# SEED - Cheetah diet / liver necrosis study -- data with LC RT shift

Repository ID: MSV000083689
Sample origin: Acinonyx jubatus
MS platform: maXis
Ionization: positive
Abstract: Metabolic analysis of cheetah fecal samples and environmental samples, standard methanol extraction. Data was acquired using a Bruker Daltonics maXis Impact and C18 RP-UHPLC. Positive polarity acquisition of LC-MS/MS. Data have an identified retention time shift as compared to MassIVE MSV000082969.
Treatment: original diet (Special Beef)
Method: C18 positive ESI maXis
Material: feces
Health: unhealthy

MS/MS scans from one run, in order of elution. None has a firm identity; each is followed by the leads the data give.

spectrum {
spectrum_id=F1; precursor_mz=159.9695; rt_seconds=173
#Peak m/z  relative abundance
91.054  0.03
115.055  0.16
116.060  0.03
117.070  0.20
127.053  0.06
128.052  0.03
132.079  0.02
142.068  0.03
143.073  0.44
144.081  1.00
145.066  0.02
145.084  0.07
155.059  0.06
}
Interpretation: No confident match or formula.

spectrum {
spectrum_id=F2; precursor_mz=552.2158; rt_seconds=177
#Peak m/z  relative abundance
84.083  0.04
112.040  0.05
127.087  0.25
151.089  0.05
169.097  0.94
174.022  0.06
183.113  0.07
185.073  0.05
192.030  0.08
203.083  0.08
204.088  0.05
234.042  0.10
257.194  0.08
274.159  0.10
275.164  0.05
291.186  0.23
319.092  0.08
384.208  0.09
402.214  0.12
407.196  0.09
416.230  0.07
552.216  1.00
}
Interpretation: Fragments with one fitting formula: 169.097 C8H13N2O2+, 127.087 C6H11N2O+.

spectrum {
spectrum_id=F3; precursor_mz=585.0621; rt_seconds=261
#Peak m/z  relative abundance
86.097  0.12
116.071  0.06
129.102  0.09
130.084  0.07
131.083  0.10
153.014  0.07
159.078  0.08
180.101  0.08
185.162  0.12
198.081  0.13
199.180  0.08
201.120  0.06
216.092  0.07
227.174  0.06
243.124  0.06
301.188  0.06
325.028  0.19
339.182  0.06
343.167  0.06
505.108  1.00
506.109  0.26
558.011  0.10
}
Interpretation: Mass differences fit SO3 to 505.108. Fragments with one fitting formula: 116.071 C5H10NO2+, 86.097 C5H12N+.
